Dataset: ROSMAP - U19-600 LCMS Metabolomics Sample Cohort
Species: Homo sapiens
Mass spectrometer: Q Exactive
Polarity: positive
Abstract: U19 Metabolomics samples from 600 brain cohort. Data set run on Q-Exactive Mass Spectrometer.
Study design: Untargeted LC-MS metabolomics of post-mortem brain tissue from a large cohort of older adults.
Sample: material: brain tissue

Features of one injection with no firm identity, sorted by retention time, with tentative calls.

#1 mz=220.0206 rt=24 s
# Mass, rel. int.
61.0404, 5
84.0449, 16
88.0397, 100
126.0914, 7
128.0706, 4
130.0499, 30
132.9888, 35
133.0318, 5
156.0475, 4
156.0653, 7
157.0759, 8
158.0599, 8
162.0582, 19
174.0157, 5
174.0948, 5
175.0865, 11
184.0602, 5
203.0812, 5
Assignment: Formula candidates: C6H10N3O2S2+, score 0.78. Top candidate: [M+H]+ of C6H9N3O2S2. If C6H10N3O2S2+: fragment formulas: 132.9888 C3H5N2S2+, 88.0397 C3H6NO2+. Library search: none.

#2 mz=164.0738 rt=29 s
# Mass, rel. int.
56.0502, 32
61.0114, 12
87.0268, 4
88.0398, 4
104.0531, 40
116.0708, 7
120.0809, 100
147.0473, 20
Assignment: Precursor loses NH3 to 147.0473, C2H4O2 to 104.0531. Fragments: 147.0473 C6H11O2S+, 104.0531 C4H10NS+, 61.0114 C2H5S+, 56.0502 C3H6N+. Composition C6H14NO2S+; not identified further. Class: Carboxylic acids and derivatives. Estimated probability 1.00.

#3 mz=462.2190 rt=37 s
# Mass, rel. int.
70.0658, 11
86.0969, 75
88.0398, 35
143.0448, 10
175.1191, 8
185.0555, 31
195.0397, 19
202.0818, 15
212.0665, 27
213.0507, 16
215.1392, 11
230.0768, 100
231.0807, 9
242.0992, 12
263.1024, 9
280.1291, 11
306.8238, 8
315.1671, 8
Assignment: Low-mass fragments fit 88.0398 C3H6NO2+, 86.0969 C5H12N+. No formula scored well. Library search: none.

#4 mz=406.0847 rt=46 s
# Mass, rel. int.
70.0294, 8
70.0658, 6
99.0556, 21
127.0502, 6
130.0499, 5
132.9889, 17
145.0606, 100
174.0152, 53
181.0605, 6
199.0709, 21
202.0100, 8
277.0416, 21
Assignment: Low-mass fragments fit 145.0606 C5H9N2O3+, 130.0499 C5H8NO3+, 127.0502 C5H7N2O2+, 99.0556 C4H7N2O+. No formula scored well. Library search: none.

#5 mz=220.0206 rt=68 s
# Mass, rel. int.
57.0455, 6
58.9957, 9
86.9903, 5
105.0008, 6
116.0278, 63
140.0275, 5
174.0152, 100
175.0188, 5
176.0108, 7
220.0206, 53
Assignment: Precursor loses CH2O2 to 174.0152. Tentative composition C6H10N3O2S2+. Estimated probability 0.65.

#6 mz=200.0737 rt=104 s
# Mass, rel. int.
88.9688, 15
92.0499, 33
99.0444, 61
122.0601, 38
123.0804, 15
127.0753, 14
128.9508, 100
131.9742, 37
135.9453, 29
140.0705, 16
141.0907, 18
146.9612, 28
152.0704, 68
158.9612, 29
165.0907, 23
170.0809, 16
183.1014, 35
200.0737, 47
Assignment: Precursor loses CH4S to 152.0704. Main product ions: 152.0704 C8H10NO2+, 99.0444 C5H7O2+. Tentative composition C9H14NO2S+.

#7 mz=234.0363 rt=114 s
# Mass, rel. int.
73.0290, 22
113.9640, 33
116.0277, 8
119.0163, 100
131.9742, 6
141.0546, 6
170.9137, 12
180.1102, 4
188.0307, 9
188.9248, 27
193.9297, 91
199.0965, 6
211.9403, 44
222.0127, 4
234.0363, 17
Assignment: Low-mass fragments fit 141.0546 C7H9O3+, 73.0290 C3H5O2+. No formula scored well. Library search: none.

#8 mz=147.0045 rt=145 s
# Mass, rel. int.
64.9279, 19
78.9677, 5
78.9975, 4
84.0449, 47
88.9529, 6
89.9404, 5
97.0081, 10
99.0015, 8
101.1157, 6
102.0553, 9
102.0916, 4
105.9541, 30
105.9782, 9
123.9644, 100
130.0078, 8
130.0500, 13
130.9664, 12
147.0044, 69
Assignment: No formula scored well. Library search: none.

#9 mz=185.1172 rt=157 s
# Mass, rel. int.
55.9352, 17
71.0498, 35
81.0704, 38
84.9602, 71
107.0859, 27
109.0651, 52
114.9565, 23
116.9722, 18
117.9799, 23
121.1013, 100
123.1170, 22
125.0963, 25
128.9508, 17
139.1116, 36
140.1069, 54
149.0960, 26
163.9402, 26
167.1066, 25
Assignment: Precursor loses 2 H2O to 149.0960, CH2O2 to 139.1116, C2H4O2 to 125.0963, CH2O2 + H2O to 121.1013. Low-mass fragments fit 140.1069 C8H14NO+, 139.1116 C9H15O+, 121.1013 C9H13+, 109.0651 C7H9O+, 81.0704 C6H9+. No formula scored well. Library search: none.

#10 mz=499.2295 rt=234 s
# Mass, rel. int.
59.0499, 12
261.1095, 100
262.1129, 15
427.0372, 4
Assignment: Ion C26H36NaO8+, likely [2M+Na]+ of C13H18O4; structure open. Another ion of the same compound would help confirm this. Estimated probability 0.90.

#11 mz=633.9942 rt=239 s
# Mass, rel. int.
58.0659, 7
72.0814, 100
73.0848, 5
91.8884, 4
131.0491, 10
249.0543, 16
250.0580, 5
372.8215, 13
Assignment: Low-mass fragments fit 131.0491 C9H7O+, 72.0814 C4H10N+. No formula scored well. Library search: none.

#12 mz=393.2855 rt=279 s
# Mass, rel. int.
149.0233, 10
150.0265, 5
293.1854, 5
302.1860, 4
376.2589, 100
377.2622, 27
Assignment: Tentative composition C21H37N4O3+.

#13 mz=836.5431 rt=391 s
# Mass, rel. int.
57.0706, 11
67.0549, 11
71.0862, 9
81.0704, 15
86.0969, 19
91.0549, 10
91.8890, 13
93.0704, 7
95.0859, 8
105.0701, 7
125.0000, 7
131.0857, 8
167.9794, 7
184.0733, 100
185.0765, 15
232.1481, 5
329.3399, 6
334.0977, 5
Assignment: Tentative composition C46H79NO10P+. Class: Glycerophospholipids. Estimated probability 0.69.
